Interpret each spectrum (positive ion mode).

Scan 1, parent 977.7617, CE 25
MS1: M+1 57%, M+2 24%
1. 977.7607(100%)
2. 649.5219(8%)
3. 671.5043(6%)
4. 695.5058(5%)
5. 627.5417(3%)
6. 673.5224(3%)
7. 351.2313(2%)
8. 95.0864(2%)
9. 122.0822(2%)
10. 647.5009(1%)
Ion formula probably C63H102NaO6+. Retention 16.3 min.

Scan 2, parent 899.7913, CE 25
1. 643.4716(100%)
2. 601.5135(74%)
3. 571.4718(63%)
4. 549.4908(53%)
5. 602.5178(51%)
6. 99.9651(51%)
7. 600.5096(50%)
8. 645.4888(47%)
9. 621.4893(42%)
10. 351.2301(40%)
Ion formula probably C57H104NO6+. What was isolated is the M+1 isotope of that ion. The spectrum may be mixed. Retention 16.2 min.

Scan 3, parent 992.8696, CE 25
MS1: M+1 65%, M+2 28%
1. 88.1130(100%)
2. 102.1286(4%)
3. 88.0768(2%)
Ion formula probably C64H114NO6+. Estimated probability 0.57. Retention 16.4 min.

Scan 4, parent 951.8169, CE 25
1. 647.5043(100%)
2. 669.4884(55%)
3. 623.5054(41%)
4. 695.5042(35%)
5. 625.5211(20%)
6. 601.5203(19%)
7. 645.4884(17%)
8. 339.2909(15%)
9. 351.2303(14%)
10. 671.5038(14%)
Ion formula probably C60H107N2O6+. This ion alone may not settle the call. Estimated probability 0.84. The spectrum may be mixed. Retention 16.3 min.

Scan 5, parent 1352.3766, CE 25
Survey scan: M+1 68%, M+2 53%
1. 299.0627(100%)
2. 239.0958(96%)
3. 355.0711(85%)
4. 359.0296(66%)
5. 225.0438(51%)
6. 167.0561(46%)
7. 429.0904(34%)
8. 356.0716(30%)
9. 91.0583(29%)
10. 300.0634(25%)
Likely siloxane background ion. Estimated probability 0.95. Retention 16.4 min.

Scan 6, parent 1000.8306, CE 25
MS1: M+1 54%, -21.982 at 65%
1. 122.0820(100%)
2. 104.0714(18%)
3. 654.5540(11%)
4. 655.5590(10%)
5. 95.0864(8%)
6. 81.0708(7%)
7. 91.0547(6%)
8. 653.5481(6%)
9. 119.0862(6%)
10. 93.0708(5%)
Ion formula probably C63H111NNaO6+. This ion alone may not settle the call. Estimated probability 0.63. Retention 16.4 min.

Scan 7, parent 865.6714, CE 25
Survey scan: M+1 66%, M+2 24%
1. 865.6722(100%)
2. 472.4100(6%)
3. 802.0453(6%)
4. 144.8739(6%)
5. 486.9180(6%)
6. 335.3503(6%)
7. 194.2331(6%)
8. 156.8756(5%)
The ion is C53H94KO6+. This ion alone may not settle the call. Retention 16.2 min.

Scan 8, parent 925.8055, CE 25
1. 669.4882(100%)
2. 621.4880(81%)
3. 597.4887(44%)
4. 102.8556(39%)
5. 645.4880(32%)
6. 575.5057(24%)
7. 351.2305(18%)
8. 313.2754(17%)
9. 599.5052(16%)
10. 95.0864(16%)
Ion formula probably C59H106NO6+. What was isolated is the M+1 isotope of that ion. The spectrum may be mixed. Retention 16.3 min.

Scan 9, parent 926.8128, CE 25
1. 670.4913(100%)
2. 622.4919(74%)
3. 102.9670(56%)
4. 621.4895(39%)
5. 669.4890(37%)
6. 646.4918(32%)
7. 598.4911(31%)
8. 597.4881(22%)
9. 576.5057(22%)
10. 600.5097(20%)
Ion formula probably C59H106NO6+. What was isolated is the M+2 isotope of that ion. The spectrum may be mixed. Retention 16.3 min.

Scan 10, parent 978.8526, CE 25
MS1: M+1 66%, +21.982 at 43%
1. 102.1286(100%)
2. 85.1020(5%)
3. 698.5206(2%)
Ion formula probably C63H112NO6+. Estimated probability 0.84. Retention 16.2 min.

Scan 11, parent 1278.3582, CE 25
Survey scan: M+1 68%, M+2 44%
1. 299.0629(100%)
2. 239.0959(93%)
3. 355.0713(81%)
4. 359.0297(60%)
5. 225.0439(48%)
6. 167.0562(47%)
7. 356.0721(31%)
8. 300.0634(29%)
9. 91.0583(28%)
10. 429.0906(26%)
Likely siloxane background ion. Estimated probability 0.95. Retention 16.2 min.

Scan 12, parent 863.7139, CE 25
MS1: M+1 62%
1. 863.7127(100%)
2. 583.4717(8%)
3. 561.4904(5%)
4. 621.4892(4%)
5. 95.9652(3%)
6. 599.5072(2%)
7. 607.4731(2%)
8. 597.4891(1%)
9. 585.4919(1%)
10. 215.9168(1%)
The ion is C54H96NaO6+. Class: Glycerolipids. Estimated probability 0.99. Retention 16.3 min.

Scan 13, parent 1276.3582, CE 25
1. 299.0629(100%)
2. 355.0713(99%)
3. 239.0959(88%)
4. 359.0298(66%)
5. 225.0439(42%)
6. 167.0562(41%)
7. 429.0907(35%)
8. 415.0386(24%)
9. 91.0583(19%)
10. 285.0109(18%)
Likely siloxane background ion. Estimated probability 0.95. Retention 16.2 min.

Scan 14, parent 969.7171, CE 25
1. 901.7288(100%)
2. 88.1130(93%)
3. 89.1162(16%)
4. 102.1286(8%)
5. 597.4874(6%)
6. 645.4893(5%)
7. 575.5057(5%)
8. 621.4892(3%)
Fragments with one fitting formula: 102.1286 C6H16N+, 88.1130 C5H14N+. No formula scored well. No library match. Retention 16.4 min.

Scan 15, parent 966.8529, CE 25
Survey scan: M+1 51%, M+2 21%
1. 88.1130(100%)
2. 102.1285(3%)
Ion formula probably C62H112NO6+. Estimated probability 0.81. Retention 16.3 min.

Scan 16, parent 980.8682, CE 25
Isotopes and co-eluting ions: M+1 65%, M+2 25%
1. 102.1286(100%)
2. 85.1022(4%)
Ion formula probably C63H114NO6+. Estimated probability 0.81. Retention 16.4 min.

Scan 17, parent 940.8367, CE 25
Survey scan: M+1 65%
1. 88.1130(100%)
Ion formula probably C60H110NO6+. Estimated probability 0.74. Retention 16.2 min.

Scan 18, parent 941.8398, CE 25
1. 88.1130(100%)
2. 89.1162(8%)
Ion formula probably C60H110NO6+. What was isolated is the M+1 isotope of that ion. Estimated probability 0.82. The spectrum may be mixed. Retention 16.3 min.

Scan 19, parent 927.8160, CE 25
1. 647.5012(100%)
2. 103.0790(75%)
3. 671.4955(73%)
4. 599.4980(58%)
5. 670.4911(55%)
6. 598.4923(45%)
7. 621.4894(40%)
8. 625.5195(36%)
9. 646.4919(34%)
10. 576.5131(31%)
Ion formula probably C58H107N2O6+. This ion alone may not settle the call. The spectrum may be mixed. Retention 16.3 min.

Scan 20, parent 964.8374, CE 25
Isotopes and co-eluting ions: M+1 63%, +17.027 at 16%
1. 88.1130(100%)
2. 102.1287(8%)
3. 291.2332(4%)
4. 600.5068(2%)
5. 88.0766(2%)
Ion formula probably C62H110NO6+. This scan alone may not settle the call. Estimated probability 0.71. Retention 16.2 min.

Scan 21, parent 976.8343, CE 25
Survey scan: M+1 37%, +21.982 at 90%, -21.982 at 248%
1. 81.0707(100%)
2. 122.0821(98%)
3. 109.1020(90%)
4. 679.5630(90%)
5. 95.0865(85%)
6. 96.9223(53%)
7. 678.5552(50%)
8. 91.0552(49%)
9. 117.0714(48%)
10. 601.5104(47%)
The ion is C63H110NO6+. Class: Glycerolipids. This scan alone may not settle the call. Estimated probability 0.94. Retention 16.4 min.

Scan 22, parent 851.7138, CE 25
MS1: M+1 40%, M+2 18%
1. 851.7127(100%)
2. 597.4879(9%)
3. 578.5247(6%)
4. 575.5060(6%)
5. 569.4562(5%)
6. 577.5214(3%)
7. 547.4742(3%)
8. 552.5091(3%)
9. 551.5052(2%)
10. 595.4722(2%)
The ion is C53H96NaO6+. This ion alone may not settle the call. Retention 16.4 min.

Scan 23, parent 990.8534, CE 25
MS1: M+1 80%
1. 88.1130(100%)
Ion formula probably C64H112NO6+. Class: Glycerolipids. Estimated probability 0.84. Retention 16.2 min.

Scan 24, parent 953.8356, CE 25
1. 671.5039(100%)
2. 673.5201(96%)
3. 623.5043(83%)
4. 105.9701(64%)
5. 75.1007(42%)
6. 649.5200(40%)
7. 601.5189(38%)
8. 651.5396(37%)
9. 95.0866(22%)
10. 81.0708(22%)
Fragments with one fitting formula: 95.0866 C7H11+, 81.0708 C6H9+. No formula scored well. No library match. The spectrum may be mixed. Retention 16.4 min.

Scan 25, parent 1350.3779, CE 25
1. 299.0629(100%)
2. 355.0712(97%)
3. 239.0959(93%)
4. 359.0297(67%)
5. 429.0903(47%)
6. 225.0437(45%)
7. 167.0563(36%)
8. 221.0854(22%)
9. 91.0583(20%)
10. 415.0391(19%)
Likely siloxane background ion. Estimated probability 0.95. Retention 16.4 min.

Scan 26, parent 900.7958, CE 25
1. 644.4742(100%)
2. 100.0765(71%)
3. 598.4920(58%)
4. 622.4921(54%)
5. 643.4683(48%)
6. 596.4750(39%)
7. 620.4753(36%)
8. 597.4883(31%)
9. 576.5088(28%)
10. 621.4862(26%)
Ion formula probably C57H104NO6+. What was isolated is the M+2 isotope of that ion. The spectrum may be mixed. Retention 16.1 min.

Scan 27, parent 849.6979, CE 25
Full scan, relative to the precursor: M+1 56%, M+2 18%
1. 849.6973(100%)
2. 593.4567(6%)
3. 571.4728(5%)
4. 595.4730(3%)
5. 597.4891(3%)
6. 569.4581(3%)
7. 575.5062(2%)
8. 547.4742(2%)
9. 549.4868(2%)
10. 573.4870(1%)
The ion is C53H94NaO6+. Class: Glycerolipids. Estimated probability 0.98. Retention 16.2 min.

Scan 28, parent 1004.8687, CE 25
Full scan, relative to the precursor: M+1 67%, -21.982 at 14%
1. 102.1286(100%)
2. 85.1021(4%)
Ion formula probably C65H114NO6+. Class: Glycerolipids. Estimated probability 0.80. Retention 16.2 min.

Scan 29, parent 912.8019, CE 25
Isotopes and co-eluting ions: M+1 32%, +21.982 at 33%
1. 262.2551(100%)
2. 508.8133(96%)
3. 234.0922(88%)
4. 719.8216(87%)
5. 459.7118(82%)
Ion formula probably C58H106NO6+. This scan alone may not settle the call. Retention 16.3 min.

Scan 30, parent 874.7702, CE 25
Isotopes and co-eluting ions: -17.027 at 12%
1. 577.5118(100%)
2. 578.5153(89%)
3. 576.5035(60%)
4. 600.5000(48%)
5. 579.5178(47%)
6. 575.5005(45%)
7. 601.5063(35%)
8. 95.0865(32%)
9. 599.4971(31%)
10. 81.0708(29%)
Fragments with one fitting formula: 95.0865 C7H11+, 81.0708 C6H9+. No formula scored well. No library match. Retention 16.3 min.

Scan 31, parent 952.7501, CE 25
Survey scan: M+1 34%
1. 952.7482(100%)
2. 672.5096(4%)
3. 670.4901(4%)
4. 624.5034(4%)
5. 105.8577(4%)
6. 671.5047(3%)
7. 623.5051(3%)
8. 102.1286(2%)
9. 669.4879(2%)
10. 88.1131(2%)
Ion formula probably C61H100NaO6+. What was isolated is the M+1 isotope of that ion. Retention 16.2 min.

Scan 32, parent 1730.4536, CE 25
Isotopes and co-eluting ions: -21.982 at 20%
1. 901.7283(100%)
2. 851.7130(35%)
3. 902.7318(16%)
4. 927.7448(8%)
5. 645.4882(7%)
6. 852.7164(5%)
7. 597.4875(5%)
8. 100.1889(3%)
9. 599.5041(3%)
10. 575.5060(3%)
Ion formula probably C112H193O12+. This ion alone may not settle the call. Much of the strong signal is not assigned to this ion. Retention 16.4 min.

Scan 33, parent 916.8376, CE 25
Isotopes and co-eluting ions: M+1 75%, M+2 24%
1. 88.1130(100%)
Ion formula probably C58H110NO6+. Class: Glycerolipids. Estimated probability 0.86. Retention 16.4 min.

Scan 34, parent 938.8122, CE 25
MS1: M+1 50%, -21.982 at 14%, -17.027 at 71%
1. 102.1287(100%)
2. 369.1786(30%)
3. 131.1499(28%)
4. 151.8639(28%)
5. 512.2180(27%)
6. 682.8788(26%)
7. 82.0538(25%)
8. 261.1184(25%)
The ion is C60H106NO6+. What was isolated is the M+2 isotope of that ion. Retention 16.4 min.

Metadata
Source: Mus musculus
Acquired on: Thermo Q Exactive Plus Orbitrap
Run details: genotype: wild type; material: liver; time: 16 weeks; method: positive mode, reversed phase C18; treatment: high-fat diet; chromatography: Reversed phase; ACQUITY UPLC CSH C18 (100 x 2.1mm,1.7um)
Data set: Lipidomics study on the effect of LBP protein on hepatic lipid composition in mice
